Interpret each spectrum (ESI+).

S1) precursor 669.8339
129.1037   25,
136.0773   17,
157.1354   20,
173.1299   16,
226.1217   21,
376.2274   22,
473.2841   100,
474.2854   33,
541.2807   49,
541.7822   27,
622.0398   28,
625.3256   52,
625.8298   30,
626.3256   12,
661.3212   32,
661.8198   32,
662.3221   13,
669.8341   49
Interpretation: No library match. No formula scored well. RT = 4.6 min

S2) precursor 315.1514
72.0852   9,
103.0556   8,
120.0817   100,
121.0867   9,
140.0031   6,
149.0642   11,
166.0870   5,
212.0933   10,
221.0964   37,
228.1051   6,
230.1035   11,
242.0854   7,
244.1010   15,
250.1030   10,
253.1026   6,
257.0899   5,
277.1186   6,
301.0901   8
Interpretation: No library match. No formula scored well. RT = 4.6 min

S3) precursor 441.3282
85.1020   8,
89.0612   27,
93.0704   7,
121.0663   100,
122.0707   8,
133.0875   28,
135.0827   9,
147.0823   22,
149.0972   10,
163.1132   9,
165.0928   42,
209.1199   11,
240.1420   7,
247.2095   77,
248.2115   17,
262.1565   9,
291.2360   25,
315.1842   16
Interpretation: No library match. No formula scored well. Fragments with one fitting formula: 93.0704 C7H9+, 85.1020 C6H13+. RT = 7.7 min

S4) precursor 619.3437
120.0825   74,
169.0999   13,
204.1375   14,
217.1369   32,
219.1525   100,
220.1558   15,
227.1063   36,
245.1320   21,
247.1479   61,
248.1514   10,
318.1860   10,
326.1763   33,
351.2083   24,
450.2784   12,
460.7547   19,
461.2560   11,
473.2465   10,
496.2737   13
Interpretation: Ion formula probably C30H47N6O8+. This spectrum alone may not be enough to confirm it. RT = 4.5 min

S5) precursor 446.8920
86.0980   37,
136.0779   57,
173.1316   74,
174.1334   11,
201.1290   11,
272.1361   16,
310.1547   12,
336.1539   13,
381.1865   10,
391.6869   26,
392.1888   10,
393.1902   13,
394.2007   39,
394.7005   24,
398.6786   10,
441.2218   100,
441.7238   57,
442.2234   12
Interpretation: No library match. No formula scored well. Fragments with one fitting formula: 173.1316 C13H17+. RT = 4.6 min

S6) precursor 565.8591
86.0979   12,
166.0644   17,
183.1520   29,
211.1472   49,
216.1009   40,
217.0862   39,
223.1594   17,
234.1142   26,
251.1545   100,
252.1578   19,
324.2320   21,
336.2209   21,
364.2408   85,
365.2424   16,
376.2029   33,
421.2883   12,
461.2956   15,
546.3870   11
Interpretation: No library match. No formula scored well. RT = 4.7 min

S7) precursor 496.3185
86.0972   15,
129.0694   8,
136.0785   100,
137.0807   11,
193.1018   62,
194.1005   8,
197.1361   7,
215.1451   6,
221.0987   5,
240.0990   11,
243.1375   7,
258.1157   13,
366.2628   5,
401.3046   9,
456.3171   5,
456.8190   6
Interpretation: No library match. No formula scored well. Fragments with one fitting formula: 129.0694 C10H9+, 86.0972 C5H12N+. RT = 5.4 min

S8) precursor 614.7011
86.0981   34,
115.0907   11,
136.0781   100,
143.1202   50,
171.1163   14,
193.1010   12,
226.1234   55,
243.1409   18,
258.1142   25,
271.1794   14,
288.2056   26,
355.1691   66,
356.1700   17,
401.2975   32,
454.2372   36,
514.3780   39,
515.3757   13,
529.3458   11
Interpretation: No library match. No formula scored well. Fragments with one fitting formula: 171.1163 C13H15+. RT = 6.2 min

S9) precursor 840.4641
136.0771   26,
147.0778   10,
185.1673   25,
213.1627   34 <C16H21+>,
217.1366   15,
244.1323   100 <C15H18NO2+>,
245.1339   20,
261.1268   6 <C19H17O+>,
376.2295   8 <C14H30N7O5+>,
530.2894   8,
530.7923   5,
652.3533   18 <C43H46N3O3+ loss of C3H16N4O5>,
652.8530   10,
653.3531   7 <C35H49N4O8+ loss of C11H13N3>,
733.8869   10,
734.3848   8 <C38H52N7O8+ loss of C8H10>,
816.4471   8,
840.4611   13 <precursor>
Interpretation: Ion formula probably C46H62N7O8+. Another ion of the same compound would help confirm this. (p = 0.69). RT = 4.3 min

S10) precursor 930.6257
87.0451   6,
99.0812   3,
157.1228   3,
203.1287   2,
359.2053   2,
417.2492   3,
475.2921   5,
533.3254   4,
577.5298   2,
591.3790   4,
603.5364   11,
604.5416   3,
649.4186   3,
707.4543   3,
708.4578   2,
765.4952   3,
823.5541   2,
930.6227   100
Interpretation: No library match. No formula scored well. Fragments with one fitting formula: 157.1228 C9H17O2+, 99.0812 C6H11O+. RT = 11.3 min

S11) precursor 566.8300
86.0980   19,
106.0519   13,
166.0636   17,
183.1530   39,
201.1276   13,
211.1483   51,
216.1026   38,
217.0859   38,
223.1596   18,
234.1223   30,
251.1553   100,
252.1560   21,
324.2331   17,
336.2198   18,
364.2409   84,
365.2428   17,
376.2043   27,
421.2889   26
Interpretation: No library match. No formula scored well. RT = 4.7 min

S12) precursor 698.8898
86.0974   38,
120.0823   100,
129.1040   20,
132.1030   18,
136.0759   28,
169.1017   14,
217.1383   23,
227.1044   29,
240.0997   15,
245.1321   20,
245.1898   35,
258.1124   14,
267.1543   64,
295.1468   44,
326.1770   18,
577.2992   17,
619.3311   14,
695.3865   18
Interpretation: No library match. No formula scored well. Fragments with one fitting formula: 169.1017 C13H13+, 136.0759 C8H10NO+. RT = 4.7 min

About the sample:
Source given for the study: food metagenome
MS platform: maXis
Preparation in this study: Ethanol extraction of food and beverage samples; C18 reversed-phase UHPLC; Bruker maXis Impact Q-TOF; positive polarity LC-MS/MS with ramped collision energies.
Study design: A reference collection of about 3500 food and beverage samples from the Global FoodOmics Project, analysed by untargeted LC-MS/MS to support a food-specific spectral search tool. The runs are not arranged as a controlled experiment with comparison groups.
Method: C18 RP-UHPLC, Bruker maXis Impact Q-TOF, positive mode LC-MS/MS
Extract: ethanol
Material: food and beverage
Title: Global Foodomics dataset 3500
